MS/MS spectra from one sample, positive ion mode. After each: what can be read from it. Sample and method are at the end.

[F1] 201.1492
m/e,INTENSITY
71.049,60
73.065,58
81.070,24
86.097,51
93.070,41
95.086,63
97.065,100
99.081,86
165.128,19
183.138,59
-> Neutral losses: H2O to 183.138, 2 H2O to 165.128. Small ions: 99.081 C6H11O+, 97.065 C6H9O+, 95.086 C7H11+, 81.070 C6H9+, 73.065 C4H9O+, 71.049 C4H7O+. Formula: undetermined. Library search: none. It comes off at 2.3 min.

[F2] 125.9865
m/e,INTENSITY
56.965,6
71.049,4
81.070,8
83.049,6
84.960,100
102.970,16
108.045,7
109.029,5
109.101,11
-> Likely calcium adduct ion: CaC3H4NO2+. It comes off at 2.3 min.

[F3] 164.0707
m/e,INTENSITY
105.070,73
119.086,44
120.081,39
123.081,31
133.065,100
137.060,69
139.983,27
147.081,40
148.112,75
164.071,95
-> Ion formula C9H10NO2+; adduct and structure open. It comes off at 2.4 min.

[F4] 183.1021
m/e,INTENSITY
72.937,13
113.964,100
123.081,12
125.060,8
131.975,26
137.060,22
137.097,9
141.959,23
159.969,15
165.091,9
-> Tentative composition C10H15O3+. Much of the strong signal is not assigned to this ion. It comes off at 2.4 min.

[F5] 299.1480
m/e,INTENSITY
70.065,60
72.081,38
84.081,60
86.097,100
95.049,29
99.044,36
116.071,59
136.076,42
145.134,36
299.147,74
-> Small ions: 145.134 C7H17N2O+, 136.076 C8H10NO+, 116.071 C5H10NO2+, 99.044 C5H7O2+, 95.049 C6H7O+, 86.097 C5H12N+, 84.081 C5H10N+, 72.081 C4H10N+, 70.065 C4H8N+. Formula: undetermined. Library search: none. It comes off at 2.3 min.

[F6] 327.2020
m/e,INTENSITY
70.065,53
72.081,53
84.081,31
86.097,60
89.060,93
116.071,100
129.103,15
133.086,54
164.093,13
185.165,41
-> Small ions: 133.086 C6H13O3+, 129.103 C6H13N2O+, 116.071 C5H10NO2+, 89.060 C4H9O2+, 86.097 C5H12N+, 84.081 C5H10N+, 72.081 C4H10N+, 70.065 C4H8N+. Formula: undetermined. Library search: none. It comes off at 2.2 min.

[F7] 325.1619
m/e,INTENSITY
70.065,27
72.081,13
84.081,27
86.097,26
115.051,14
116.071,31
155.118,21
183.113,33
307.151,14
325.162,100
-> Tentative composition C13H21N6O4+. It comes off at 2.3 min.
Assigned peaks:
- m/z 70.065 C4H8N+
- m/z 72.081 C4H10N+
- m/z 84.081 C5H10N+
- m/z 86.097 C5H12N+
- m/z 115.051 C4H7N2O2+
- m/z 116.071 C5H10NO2+
- m/z 155.118 C8H15N2O+
- m/z 183.113 C9H15N2O2+
- m/z 307.151 C13H19N6O3+
- m/z 325.162 precursor

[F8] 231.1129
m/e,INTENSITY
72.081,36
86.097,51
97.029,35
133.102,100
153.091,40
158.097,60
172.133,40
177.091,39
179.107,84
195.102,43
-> Tentatively Tetrahydroharman-3-carboxylic acid, CC1NC(C(=O)O)Cc2c1[nH]c1ccccc21 (C13H14N2O2, [M+H]+). Class: Harmala alkaloids. It comes off at 2.4 min.
Possible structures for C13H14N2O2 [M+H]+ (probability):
- Tetrahydroharman-3-carboxylic acid, CC1NC(C(=O)O)Cc2c1[nH]c1ccccc21, p=0.59
- CC1c2c([nH]c3ccccc23)CNC1C(=O)O, p=0.05
- something else, p=0.36
Assigned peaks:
- m/z 72.081 C4H10N+
- m/z 97.029 C5H5O2+
- m/z 133.102 C10H13+
- m/z 153.091 C9H13O2+
- m/z 158.097 C11H12N+
- m/z 177.091 C11H13O2+

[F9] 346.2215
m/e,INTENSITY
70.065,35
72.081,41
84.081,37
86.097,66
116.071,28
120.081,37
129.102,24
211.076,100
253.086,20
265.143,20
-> Tentative composition C17H32NO6+. This scan alone may not settle the call. It comes off at 2.3 min.
Assigned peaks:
- m/z 265.143 C15H21O4+

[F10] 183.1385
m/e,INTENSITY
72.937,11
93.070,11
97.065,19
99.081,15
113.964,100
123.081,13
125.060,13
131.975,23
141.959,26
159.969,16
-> Ion formula C11H19O2+; adduct and structure open. This scan alone may not settle the call. Much of the strong signal is not assigned to this ion. It comes off at 2.3 min.

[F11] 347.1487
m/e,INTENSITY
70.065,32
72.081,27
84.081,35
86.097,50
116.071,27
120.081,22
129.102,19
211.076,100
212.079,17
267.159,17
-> Small ions: 129.102 C6H13N2O+, 120.081 C8H10N+, 116.071 C5H10NO2+, 86.097 C5H12N+, 84.081 C5H10N+, 72.081 C4H10N+, 70.065 C4H8N+. Formula: undetermined. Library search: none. It comes off at 2.3 min.

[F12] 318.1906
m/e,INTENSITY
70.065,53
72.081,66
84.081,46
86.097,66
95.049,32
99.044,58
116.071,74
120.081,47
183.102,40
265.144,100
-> Ion formula C15H28NO6+; adduct and structure open. This scan alone may not settle the call. It comes off at 2.3 min.
Assigned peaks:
- m/z 95.049 C6H7O+
- m/z 99.044 C5H7O2+
- m/z 183.102 C10H15O3+
- m/z 265.144 C15H21O4+

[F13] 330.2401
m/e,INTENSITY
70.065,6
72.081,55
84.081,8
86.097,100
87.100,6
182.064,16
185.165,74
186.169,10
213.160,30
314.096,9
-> Ion C16H32N3O4+, likely [M+H]+ of C16H31N3O4; structure open. It comes off at 2.4 min.
Possible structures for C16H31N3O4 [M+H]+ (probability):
- Leu-Val-Val, CC(C)CC(N)C(=O)NC(C(=O)NC(C(=O)O)C(C)C)C(C)C, p=0.11
- Ile-Val-Val, CCC(C)C(N)C(=O)NC(C(=O)NC(C(=O)O)C(C)C)C(C)C, p=0.05
- Val-Ile-Val, CCC(C)C(NC(=O)C(N)C(C)C)C(=O)NC(C(=O)O)C(C)C, p=0.05
- Val-Leu-Val, CC(C)CC(NC(=O)C(N)C(C)C)C(=O)NC(C(=O)O)C(C)C, p=0.03
- something else, p=0.76
Assigned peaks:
- m/z 70.065 C4H8N+
- m/z 72.081 C4H10N+
- m/z 84.081 C5H10N+
- m/z 86.097 C5H12N+
- m/z 185.165 C10H21N2O+
- m/z 213.160 C11H21N2O2+

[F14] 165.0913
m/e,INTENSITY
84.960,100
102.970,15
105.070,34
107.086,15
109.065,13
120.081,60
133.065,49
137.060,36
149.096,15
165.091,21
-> Neutral losses: C2H4 to 137.060, CH4O to 133.065, C2H4O2 to 105.070. Small ions: 149.096 C10H13O+, 120.081 C8H10N+, 109.065 C7H9O+, 107.086 C8H11+, 105.070 C8H9+. Formula: undetermined. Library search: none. It comes off at 2.4 min.

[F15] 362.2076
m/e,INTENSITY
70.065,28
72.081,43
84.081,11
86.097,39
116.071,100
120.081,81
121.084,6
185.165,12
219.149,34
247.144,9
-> Ion C19H28N3O4+, likely [M+H]+ of C19H27N3O4; structure open. Class: Carboxylic acids and derivatives. It comes off at 2.3 min.
Possible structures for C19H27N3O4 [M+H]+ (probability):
- Val-Phe-Pro, CC(C)C(N)C(=O)NC(Cc1ccccc1)C(=O)N1CCCC1C(=O)O, p=0.43
- something else, p=0.57
Assigned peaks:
- m/z 70.065 C4H8N+
- m/z 72.081 C4H10N+
- m/z 84.081 C5H10N+
- m/z 86.097 C5H12N+
- m/z 116.071 C5H10NO2+
- m/z 120.081 C8H10N+
- m/z 185.165 C10H21N2O+
- m/z 219.149 C13H19N2O+
- m/z 247.144 C14H19N2O2+

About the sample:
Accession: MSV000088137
